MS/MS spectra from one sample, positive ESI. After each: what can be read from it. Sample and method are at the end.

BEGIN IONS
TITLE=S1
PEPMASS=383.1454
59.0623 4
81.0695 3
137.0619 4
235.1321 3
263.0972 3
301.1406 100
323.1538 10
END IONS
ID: Tentative composition C20H24NaO6+. Another ion of the same compound would help confirm this. Estimated probability 0.58. RT = 0.5 min.
Peak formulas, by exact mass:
  301.1406 = C16H22NaO4+ (C4H2O2 lost)

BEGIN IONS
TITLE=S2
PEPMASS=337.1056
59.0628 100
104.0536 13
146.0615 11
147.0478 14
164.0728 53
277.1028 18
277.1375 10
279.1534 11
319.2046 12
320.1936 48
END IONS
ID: Tentative composition C18H18NaO5+. Another ion of the same compound would help confirm this. RT = 0.4 min

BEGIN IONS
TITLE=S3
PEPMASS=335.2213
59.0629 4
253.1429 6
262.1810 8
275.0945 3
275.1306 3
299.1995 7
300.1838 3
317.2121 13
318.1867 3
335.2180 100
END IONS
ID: Losses from the precursor: H2O to 317.2121, H2O + NH3 to 300.1838, 2 H2O to 299.1995. No confident formula. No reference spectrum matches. RT = 0.4 min

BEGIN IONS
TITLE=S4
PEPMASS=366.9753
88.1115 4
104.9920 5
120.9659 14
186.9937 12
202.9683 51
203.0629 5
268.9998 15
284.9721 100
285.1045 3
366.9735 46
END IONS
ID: Likely inorganic or metal-containing ion. Estimated probability 0.80. RT = 0.4 min

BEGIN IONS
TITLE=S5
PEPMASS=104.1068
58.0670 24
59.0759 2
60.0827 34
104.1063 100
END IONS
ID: The ion is C5H14NO+. A better scan would help confirm this. RT = 0.4 min

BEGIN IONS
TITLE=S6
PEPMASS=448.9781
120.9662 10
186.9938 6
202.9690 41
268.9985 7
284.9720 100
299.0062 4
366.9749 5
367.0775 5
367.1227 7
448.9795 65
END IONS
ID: Likely inorganic or metal-containing ion. Estimated probability 0.80. RT = 0.4 min

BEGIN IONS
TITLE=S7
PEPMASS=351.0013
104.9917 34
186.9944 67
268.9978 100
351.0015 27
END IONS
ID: Reads as salt cluster ion (C8H12O8Na5+). Estimated probability 0.88. RT = 0.4 min

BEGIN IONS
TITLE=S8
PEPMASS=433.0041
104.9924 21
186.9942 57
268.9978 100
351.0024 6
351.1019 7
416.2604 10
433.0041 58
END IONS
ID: Reads as salt cluster ion (C10H15O10Na6+). Estimated probability 0.83. RT = 0.4 min

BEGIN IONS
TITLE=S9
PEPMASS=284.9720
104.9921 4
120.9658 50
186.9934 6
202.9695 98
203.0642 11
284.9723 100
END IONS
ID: Likely inorganic or metal-containing ion. Estimated probability 0.80. RT = 0.4 min

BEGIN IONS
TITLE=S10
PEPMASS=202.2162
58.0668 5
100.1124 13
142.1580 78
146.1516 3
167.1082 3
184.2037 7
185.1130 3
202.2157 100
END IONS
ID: Tentative composition C12H28NO+. The call may need more than this one scan. Estimated probability 0.83. RT = 0.5 min.
Peak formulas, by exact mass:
  202.2157 = precursor
  142.1580 = C9H20N+ (C3H8O lost)
  100.1124 = C6H14N+ (C6H14O lost)
Candidates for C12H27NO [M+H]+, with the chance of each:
  4-(dibutylamino)butan-2-ol, CCCCN(CCCC)CCC(C)O (in silico), p=0.12
  none of these, p=0.88

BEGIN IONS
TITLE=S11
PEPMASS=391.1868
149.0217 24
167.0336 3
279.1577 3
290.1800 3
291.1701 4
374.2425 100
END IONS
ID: The ion is C20H32KO5+. Another ion of the same compound would help confirm this. RT = 0.5 min

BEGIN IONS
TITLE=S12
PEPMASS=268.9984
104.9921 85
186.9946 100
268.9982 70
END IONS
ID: Reads as salt cluster ion (C6H9O6Na4+). Estimated probability 0.97. RT = 0.4 min

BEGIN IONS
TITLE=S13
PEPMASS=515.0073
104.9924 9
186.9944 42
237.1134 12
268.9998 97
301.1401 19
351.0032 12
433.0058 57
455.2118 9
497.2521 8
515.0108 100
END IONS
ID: Reads as salt cluster ion (C12H18O12Na7+). Estimated probability 0.92. RT = 0.4 min

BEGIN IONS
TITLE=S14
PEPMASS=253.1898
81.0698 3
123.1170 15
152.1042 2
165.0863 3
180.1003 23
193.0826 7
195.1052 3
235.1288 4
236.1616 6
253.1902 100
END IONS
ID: The ion is C14H25N2O2+. A better scan would help confirm this. RT = 0.4 min

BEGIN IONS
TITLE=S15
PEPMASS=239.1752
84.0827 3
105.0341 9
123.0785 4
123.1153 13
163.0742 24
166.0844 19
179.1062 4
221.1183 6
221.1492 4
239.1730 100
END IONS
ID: No confident formula. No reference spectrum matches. RT = 0.4 min

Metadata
Organism: Mus musculus
Method: QTOF positive mode
Material: macrophages
Genotype: wild type
Project: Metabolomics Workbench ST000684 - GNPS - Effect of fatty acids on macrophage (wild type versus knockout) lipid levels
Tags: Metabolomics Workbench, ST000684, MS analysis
